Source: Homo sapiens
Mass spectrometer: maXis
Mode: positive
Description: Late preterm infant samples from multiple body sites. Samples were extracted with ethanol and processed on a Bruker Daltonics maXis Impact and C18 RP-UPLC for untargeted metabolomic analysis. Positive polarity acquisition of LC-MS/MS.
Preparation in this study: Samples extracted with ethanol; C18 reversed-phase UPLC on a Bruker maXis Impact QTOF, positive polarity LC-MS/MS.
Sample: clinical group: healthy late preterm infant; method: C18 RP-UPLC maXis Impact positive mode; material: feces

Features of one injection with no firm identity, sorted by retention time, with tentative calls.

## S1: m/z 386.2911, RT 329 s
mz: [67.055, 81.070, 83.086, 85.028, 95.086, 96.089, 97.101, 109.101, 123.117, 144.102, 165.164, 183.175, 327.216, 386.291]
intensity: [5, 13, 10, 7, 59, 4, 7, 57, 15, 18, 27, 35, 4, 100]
ann: ["C5H7+", "C6H9+", "C6H11+", "C4H5O2+", "C7H11+", null, "C7H13+", "C8H13+", "C9H15+", "C7H14NO2+", "C12H21+", "C12H23O+", "C18H31O5+ (loss of C3H9N)", "C21H40NO5+ precursor"]
C21H40NO5+; most likely C21H39NO5 as [M+H]+. No structure assigned. (p = 0.85)

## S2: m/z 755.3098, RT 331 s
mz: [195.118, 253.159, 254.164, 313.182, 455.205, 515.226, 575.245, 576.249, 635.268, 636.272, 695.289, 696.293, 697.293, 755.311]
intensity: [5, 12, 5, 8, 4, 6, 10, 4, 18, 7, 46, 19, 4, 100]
Neutral losses: C2H4O2 to 695.289, C6H12O6 to 575.245. No formula scored well. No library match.

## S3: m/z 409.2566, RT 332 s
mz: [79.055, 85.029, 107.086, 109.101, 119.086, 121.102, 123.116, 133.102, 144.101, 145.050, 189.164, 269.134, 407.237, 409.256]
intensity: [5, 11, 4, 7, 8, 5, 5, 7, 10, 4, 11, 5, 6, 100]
ann: ["C6H7+", "C4H5O2+", "C8H11+", "C8H13+", "C9H11+", "C9H13+", "C9H15+", "C10H13+", null, "C6H9O4+", "C14H21+", null, null, "C23H37O6+ precursor"]
Ion formula probably C23H37O6+. This scan alone may not settle the call. (p = 0.63)

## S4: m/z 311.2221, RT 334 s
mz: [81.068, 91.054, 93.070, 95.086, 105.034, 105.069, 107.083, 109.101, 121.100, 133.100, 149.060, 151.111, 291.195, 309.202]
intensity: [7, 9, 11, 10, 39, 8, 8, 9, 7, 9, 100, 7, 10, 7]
ann: ["C6H9+", "C7H7+", "C7H9+", "C7H11+", "C7H5O+", "C8H9+", null, "C8H13+", "C9H13+", "C10H13+", "C9H9O2+", "C10H15O+", null, null]
Ion formula probably C18H31O4+. (p = 0.82)

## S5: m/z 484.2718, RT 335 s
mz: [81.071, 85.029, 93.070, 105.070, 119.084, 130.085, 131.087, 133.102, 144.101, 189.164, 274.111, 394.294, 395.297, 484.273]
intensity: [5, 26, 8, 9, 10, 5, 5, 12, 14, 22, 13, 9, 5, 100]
Small ions: 81.071 C6H9+. Tentative formulas, best first: C25H42NO6S+ (96% of fragment height). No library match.

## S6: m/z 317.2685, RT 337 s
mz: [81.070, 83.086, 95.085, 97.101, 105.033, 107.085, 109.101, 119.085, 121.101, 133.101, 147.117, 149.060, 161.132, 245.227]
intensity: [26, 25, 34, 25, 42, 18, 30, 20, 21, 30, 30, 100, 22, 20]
ann: ["C6H9+", "C6H11+", "C7H11+", "C7H13+", null, "C8H11+", "C8H13+", "C9H11+", "C9H13+", "C10H13+", "C11H15+", null, "C12H17+", "C18H29+ (loss of H8O4)"]
The ion is C18H37O4+. Class: Fatty Acyls. (p = 0.98)

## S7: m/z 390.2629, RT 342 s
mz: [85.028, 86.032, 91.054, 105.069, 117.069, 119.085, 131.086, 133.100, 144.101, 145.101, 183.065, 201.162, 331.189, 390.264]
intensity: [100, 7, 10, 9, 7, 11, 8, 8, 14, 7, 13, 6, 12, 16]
ann: ["C4H5O2+", null, "C7H7+", null, null, null, "C10H11+", null, "C7H14NO2+", null, "C9H11O4+", null, "C18H28NaO4+ (loss of C3H9N)", "C21H37NNaO4+ precursor"]
Ion formula probably C21H37NNaO4+. This ion alone may not settle the call. (p = 0.88)

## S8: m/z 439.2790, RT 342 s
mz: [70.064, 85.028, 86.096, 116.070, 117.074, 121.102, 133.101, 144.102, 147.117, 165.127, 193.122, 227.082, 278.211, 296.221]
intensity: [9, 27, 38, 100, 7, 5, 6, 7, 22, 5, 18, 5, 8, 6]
ann: ["C4H8N+", "C4H5O2+", "C5H12N+", "C5H10NO2+", null, "C9H13+", "C10H13+", "C7H14NO2+", "C11H15+", "C11H17O+", "C12H17O2+", "C13H11N2O2+", "C17H28NO2+", "C17H30NO3+"]
Ion formula probably C23H39N2O6+. (p = 0.86).
Structure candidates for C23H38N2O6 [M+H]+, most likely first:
- CCC(C)C(NC(=O)CC1CCC(=O)C1CCCCCO)C(=O)N1CCCC1C(=O)O (in silico): 0.17
- not listed: 0.83
